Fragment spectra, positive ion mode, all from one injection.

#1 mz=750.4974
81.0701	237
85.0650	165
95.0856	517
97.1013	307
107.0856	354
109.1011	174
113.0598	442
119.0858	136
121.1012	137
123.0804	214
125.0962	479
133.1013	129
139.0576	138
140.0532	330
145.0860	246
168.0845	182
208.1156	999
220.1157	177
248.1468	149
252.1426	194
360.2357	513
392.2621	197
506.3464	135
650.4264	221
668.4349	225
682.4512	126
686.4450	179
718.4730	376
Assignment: Mass differences fit CH4O to 718.4730. Small ions: 145.0860 C7H13O3+, 133.1013 C10H13+, 125.0962 C8H13O+, 121.1012 C9H13+, 119.0858 C9H11+, 113.0598 C6H9O2+, 109.1011 C8H13+, 107.0856 C8H11+, 97.1013 C7H13+, 95.0856 C7H11+, 85.0650 C5H9O+, 81.0701 C6H9+. Tentative formulas, best first: C42H72NO8S+ (score 0.11, explains 100%). Retention 443 s.

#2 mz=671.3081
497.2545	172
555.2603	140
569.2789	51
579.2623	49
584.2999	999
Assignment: Tentative formulas, best first: C31H52NaO12S+ (score 0.18, explains 91%). Retention 453 s.

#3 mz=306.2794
110.0602	415	C6H8NO+ (loss of C14H28)
124.0759	177	C7H10NO+ (loss of C13H26)
306.2793	999	precursor
Assignment: Tentatively 4-(tetradecylamino)phenol, CCCCCCCCCCCCCCNc1ccc(O)cc1 or a related isomer (C20H35NO, [M+H]+). Class: Organonitrogen compounds. (p = 0.62). Retention 453 s.
Possible structures for C20H35NO [M+H]+ (probability): 4-(tetradecylamino)phenol, CCCCCCCCCCCCCCNc1ccc(O)cc1, p=0.62 | CCCCCCCCCCCCCNc1ccc(OC)cc1, p=0.09 | 4-(12-methyltridecylamino)phenol, CC(C)CCCCCCCCCCCNc1ccc(O)cc1, p=0.08 | none of these, p=0.21

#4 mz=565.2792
399.2511	244
433.2408	38
446.2100	20
447.2203	36
449.2355	95
460.2273	77	C32H30NO2+ (loss of C2H7N3O2)
461.2349	91	C30H29N4O+ (loss of C4H8O3)
477.2255	19
522.2621	16
533.2548	389	C33H33N4O3+ (loss of CH4O)
537.2864	54	C33H37N4O3+ (loss of CO)
547.2727	85	C34H35N4O3+ (loss of H2O)
565.2819	999	precursor
Assignment: Likely formula C34H36N4O4 ([M+H]+, ion C34H37N4O4+). Class: Tetrapyrroles and derivatives. (p = 0.87). Retention 467 s.
Possible structures for C34H36N4O4 [M+H]+ (probability): C=Cc1c2[nH]c(c1C)C=C1NC(=C3c4[nH]c(c(C)c4C(=O)C3C(=O)OC)C=c3[nH]c(c(C=O)c3CC)=C2)C(CC)C1C, p=0.17 | C=Cc1c2[nH]c(c1C)C=C1NC(=C3c4[nH]c(c(C)c4C(=O)C3C(=O)OC)C=c3[nH]c(c(C)c3C)=C2)C(CCC=O)C1C, p=0.09 | C=CC1=C(C)c2cc3nc(c4c5[nH]c(cc6[nH]c(cc1n2)c(C)c6CC)c(C)c5COC4=O)C(CCC(=O)OC)C3C, p=0.06 | none of these, p=0.68

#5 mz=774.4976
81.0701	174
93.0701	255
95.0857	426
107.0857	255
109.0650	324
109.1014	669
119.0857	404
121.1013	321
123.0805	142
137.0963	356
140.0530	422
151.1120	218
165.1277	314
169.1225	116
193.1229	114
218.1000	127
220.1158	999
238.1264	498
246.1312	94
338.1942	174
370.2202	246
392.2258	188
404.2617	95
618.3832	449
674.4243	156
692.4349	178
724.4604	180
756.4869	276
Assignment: Mass differences fit H2O to 756.4869. Small ions: 169.1225 C10H17O2+, 165.1277 C11H17O+, 151.1120 C10H15O+, 137.0963 C9H13O+, 123.0805 C8H11O+, 121.1013 C9H13+, 119.0857 C9H11+, 109.1014 C8H13+, 109.0650 C7H9O+, 107.0857 C8H11+, 95.0857 C7H11+, 93.0701 C7H9+, 81.0701 C6H9+. Retention 478 s.

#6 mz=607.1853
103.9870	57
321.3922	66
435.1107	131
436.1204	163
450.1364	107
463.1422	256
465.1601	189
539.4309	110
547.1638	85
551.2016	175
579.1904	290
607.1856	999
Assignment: Mass differences fit CO to 579.1904, C2H4O2 to 547.1638. Retention 479 s.

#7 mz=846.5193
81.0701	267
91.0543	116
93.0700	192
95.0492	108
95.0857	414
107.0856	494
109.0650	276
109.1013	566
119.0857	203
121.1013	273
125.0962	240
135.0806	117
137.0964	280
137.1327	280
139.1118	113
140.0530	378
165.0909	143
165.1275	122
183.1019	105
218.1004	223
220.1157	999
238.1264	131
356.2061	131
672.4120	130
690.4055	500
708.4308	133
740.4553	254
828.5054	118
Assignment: Small ions: 165.1275 C11H17O+, 139.1118 C9H15O+, 137.1327 C10H17+, 137.0964 C9H13O+, 135.0806 C9H11O+, 125.0962 C8H13O+, 121.1013 C9H13+, 119.0857 C9H11+, 109.1013 C8H13+, 109.0650 C7H9O+, 107.0856 C8H11+, 95.0857 C7H11+, 95.0492 C6H7O+, 93.0700 C7H9+, 91.0543 C7H7+, 81.0701 C6H9+. Retention 480 s.

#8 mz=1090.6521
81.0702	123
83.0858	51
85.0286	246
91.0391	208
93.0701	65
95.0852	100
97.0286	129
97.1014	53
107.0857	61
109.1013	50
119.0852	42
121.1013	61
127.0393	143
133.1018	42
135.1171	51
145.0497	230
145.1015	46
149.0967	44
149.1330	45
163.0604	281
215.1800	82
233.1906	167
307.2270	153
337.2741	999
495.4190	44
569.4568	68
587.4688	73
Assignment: Small ions: 135.1171 C10H15+, 127.0393 C6H7O3+, 121.1013 C9H13+, 107.0857 C8H11+, 97.1014 C7H13+, 97.0286 C5H5O2+, 95.0852 C7H11+, 93.0701 C7H9+, 91.0391 C3H7O3+, 85.0286 C4H5O2+, 83.0858 C6H11+, 81.0702 C6H9+. Retention 481 s.

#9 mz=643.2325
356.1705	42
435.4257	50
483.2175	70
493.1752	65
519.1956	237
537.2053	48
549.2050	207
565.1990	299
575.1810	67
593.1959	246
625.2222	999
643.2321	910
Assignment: Mass differences fit H2O to 625.2222. Tentative formulas, best first: C26H40N2NaO15+ (score 0.12, explains 92%). Retention 504 s.

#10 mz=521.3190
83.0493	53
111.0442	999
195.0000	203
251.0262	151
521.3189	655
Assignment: Small ions: 111.0442 C6H7O2+, 83.0493 C5H7O+. Tentative formulas, best first: C23H45N4O9+ (score 0.11, explains 89%). Retention 506 s.

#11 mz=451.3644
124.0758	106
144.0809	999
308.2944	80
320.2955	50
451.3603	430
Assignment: Tentative formulas, best first: C25H47N4O3+ (score 0.65, explains 72%). Top candidate: [M+H]+ of C25H46N4O3. Under C25H47N4O3+: assigned ions: 320.2955 C21H38NO+, 308.2944 C20H38NO+, 144.0809 C10H10N+, 124.0758 C7H10NO+. Retention 518 s.

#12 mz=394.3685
81.0702	102	C6H9+
83.0858	93	C6H11+
88.1123	487
93.0700	69	C7H9+
95.0857	127	C7H11+
97.1013	65	C7H13+
107.0856	122	C8H11+
109.1013	98	C8H13+
111.0442	782	C6H7O2+
113.0597	43	C6H9O2+
121.1013	115	C9H13+
123.1169	63	C9H15+
135.1169	89	C10H15+
149.0962	52	C10H13O+
149.1327	68	C11H17+
153.0913	66	C9H13O2+
163.1119	64	C11H15O+
163.1483	47	C12H19+
167.1069	175	C10H15O2+
177.1276	65	C12H17O+
177.1637	45	C13H21+
181.1224	138	C11H17O2+
195.1381	118	C12H19O2+ (loss of C13H29N)
209.1538	102	C13H21O2+ (loss of C12H27N)
223.1697	105	C14H23O2+ (loss of C11H25N)
237.1852	121	C15H25O2+ (loss of C10H23N)
251.2007	103	C16H27O2+ (loss of C9H21N)
394.3684	999	precursor
Assignment: Tentative composition C25H48NO2+. (p = 0.53). Retention 518 s.

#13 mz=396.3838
81.0701	212	C6H9+
83.0858	621	C6H11+
85.1014	87	C6H13+
88.1123	999	C5H14N+
95.0857	342	C7H11+
97.1014	416	C7H13+
107.0858	110	C8H11+
109.1014	472	C8H13+
111.1171	267	C8H15+
121.1012	99	C9H13+
123.1169	374	C9H15+
125.1324	104	C9H17+
137.1324	137	C10H17+
147.1172	166	C11H15+
151.1485	96	C11H19+
161.1324	127	C12H17+
165.1282	125	C11H17O+
175.1484	71	C13H19+
179.1431	105	C12H19O+
193.1589	71	C13H21O+
217.1957	91	C16H25+ (loss of C9H25NO2)
221.1908	87
235.2068	79
249.2580	193	C18H33+ (loss of C7H17NO2)
273.2585	141
291.2684	127
309.2792	77	C20H37O2+ (loss of C5H13N)
396.3842	472	precursor
Assignment: Tentative composition C25H50NO2+. (p = 0.53). Retention 522 s.

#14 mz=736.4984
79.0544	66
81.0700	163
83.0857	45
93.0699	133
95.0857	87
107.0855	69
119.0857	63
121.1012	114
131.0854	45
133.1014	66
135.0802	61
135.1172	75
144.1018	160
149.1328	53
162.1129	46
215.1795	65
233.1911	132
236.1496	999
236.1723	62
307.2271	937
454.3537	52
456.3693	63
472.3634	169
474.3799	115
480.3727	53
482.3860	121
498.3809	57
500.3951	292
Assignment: Tentative formulas, best first: C41H70NO10+ (score 0.59, explains 97%). Under C41H70NO10+: assigned ions: 500.3951 C28H54NO6+, 498.3809 C28H52NO6+, 482.3860 C28H52NO5+, 474.3799 C26H52NO6+, 472.3634 C26H50NO6+, 456.3693 C26H50NO5+, 454.3537 C26H48NO5+, 307.2271 C19H31O3+, 236.1496 C10H22NO5+, 233.1911 C16H25O+, 215.1795 C16H23+, 162.1129 C7H16NO3+, 149.1328 C11H17+, 144.1018 C7H14NO2+, 135.1172 C10H15+, 135.0802 C9H11O+, 133.1014 C10H13+, 131.0854 C10H11+, 121.1012 C9H13+, 119.0857 C9H11+, 107.0855 C8H11+, 95.0857 C7H11+, 93.0699 C7H9+, 83.0857 C6H11+, 81.0700 C6H9+, 79.0544 C6H7+. Retention 530 s.

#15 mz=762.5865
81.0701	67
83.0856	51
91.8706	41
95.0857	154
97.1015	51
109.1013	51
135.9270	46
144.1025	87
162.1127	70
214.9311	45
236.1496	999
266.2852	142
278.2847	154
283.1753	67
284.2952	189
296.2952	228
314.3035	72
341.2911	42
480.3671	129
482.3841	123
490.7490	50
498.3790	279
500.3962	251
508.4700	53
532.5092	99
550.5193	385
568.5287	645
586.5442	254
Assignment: Small ions: 162.1127 C7H16NO3+, 144.1025 C7H14NO2+, 109.1013 C8H13+, 97.1015 C7H13+, 95.0857 C7H11+, 83.0856 C6H11+, 81.0701 C6H9+. Retention 540 s.

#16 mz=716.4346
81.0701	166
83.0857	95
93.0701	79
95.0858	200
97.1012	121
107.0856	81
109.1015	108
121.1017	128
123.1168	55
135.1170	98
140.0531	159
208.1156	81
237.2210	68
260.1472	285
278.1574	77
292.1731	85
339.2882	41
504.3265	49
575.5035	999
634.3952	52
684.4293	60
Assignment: Small ions: 135.1170 C10H15+, 123.1168 C9H15+, 121.1017 C9H13+, 109.1015 C8H13+, 107.0856 C8H11+, 97.1012 C7H13+, 95.0858 C7H11+, 93.0701 C7H9+, 83.0857 C6H11+, 81.0701 C6H9+. Retention 560 s.

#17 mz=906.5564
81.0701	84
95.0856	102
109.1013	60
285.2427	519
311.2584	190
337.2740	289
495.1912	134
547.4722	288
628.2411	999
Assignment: Small ions: 109.1013 C8H13+, 95.0856 C7H11+, 81.0701 C6H9+. Retention 574 s.

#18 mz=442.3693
81.0701	31	C6H9+
83.0859	19	C6H11+
105.0700	448	C8H9+
107.0858	28	C8H11+
125.0599	43	C7H9O2+
214.1228	36	C14H16NO+
321.2763	22
410.3426	112	C28H44NO+ (loss of CH4O)
414.3747	34	C28H48NO+ (loss of CO)
442.3684	999	precursor
Assignment: Tentative composition C29H48NO2+. (p = 0.68). Retention 582 s.

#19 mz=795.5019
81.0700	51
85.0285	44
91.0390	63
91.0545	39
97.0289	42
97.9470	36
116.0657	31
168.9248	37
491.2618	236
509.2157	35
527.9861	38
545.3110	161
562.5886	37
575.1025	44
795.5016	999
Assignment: Small ions: 97.0289 C5H5O2+, 91.0545 C7H7+, 91.0390 C3H7O3+, 85.0285 C4H5O2+, 81.0700 C6H9+. Retention 582 s.

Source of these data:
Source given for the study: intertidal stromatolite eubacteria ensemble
Acquired on: Q Exactive
Preparation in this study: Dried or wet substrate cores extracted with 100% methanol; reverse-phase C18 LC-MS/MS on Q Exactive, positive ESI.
Material: stromatolite substrate core
Method: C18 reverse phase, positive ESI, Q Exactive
Setting: Middle of pool
Time: day 2
Core depth: bottom
Extract: methanol (100%)
Data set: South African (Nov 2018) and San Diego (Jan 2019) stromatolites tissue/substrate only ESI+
